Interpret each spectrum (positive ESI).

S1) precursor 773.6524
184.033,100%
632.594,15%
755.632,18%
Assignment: Best ion formula, uncertain: C44H90N2O6P+. This scan alone may not settle the call. Much of the strong signal is not assigned to this ion. Observed at 22.5 min.

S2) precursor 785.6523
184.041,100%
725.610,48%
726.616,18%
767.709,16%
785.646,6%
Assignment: Best ion formula, uncertain: C45H90N2O6P+. This scan alone may not settle the call. Observed at 22.6 min.

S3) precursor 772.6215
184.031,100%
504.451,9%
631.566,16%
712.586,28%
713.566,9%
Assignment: Probably PC O-36:2, C44H86NO7P, as [M+H]+. Observed at 22.8 min.
Assigned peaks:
631.566 C41H75O4+ (loss of C3H12NO3P)

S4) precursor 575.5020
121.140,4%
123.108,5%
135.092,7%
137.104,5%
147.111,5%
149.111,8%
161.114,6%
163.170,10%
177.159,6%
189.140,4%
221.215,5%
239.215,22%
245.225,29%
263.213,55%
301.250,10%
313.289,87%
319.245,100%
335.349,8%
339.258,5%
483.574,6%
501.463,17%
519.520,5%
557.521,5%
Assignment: Best ion formula, uncertain: C37H67O4+. This scan alone may not settle the call. Observed at 22.4 min.

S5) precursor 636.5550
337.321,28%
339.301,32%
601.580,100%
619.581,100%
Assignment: Best ion formula, uncertain: C39H74NO5+. This scan alone may not settle the call. Much of the strong signal is not assigned to this ion. Observed at 22.5 min.

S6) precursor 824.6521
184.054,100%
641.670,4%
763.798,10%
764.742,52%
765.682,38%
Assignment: The ion is C48H91NO7P+. This scan alone may not settle the call. Much of the strong signal is not assigned to this ion. Observed at 22.7 min.

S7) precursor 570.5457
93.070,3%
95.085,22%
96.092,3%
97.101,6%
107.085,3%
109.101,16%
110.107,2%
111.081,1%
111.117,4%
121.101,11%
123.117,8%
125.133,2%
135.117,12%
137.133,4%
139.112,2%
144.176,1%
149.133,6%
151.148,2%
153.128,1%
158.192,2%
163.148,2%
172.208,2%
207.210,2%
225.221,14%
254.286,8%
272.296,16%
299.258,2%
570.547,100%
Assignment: Best ion formula, uncertain: C35H72NO4+. This scan alone may not settle the call. Observed at 22.7 min.
Assigned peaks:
93.070 C7H9+
95.085 C7H11+
97.101 C7H13+
107.085 C8H11+
109.101 C8H13+
111.081 C7H11O+
111.117 C8H15+
121.101 C9H13+
123.117 C9H15+
125.133 C9H17+
135.117 C10H15+
137.133 C10H17+
139.112 C9H15O+
149.133 C11H17+
151.148 C11H19+
153.128 C10H17O+
163.148 C12H19+
207.210 C15H27+
225.221 C15H29O+
299.258 C18H35O3+
570.547 precursor

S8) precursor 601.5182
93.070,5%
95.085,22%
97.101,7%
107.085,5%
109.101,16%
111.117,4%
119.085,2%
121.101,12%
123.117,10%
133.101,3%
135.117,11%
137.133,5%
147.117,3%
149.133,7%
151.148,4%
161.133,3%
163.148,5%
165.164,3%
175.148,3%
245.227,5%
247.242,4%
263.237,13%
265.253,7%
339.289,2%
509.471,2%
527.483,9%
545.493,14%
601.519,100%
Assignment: Best ion formula, uncertain: C39H69O4+. Observed at 22.5 min.
Assigned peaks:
93.070 C7H9+
95.085 C7H11+
97.101 C7H13+
107.085 C8H11+
109.101 C8H13+
111.117 C8H15+
119.085 C9H11+
121.101 C9H13+
123.117 C9H15+
133.101 C10H13+
135.117 C10H15+
137.133 C10H17+
147.117 C11H15+
149.133 C11H17+
151.148 C11H19+
161.133 C12H17+
163.148 C12H19+
165.164 C12H21+
175.148 C13H19+
245.227 C18H29+
247.242 C18H31+
263.237 C18H31O+
265.253 C18H33O+
339.289 C21H39O3+
509.471 C36H61O+ (loss of C3H8O3)
527.483 C36H63O2+ (loss of C3H6O2)
545.493 C36H65O3+ (loss of C3H4O)
601.519 precursor

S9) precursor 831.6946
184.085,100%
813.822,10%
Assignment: Ion C47H96N2O7P+, likely [M+H]+ of C47H95N2O7P; structure open. This scan alone may not settle the call. Observed at 22.6 min.

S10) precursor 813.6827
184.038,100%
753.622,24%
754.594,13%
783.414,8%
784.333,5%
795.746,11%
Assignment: The ion is C47H94N2O6P+. This scan alone may not settle the call. Observed at 22.7 min.

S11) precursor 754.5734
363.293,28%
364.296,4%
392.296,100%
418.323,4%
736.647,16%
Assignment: Best ion formula, uncertain: C43H81NO7P+. Class: Glycerophospholipids. Observed at 22.5 min.
Assigned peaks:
363.293 C26H37N+•
392.296 C27H38NO+

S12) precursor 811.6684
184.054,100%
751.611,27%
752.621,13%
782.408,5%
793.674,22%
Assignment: Best ion formula, uncertain: C47H92N2O6P+. This scan alone may not settle the call. Much of the strong signal is not assigned to this ion. Observed at 22.6 min.

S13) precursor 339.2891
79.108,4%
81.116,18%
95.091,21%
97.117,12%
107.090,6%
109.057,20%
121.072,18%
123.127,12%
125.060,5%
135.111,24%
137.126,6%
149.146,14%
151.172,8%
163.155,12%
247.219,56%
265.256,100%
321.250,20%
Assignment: The ion is C21H39O3+. This scan alone may not settle the call. Observed at 22.6 min.

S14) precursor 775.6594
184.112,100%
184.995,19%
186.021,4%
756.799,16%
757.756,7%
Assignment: Tentatively the lipid PE-Cer 42:1;O2 (C44H89N2O6P, [M+H]+). What was isolated is the M+2 isotope of that ion. Observed at 22.7 min.

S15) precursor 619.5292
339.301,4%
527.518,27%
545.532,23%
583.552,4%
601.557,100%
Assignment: Likely inorganic or metal-containing ion. Observed at 22.6 min.

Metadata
Organism or sample type: Homo sapiens
Instrument: LTQ Velos ETD
Sample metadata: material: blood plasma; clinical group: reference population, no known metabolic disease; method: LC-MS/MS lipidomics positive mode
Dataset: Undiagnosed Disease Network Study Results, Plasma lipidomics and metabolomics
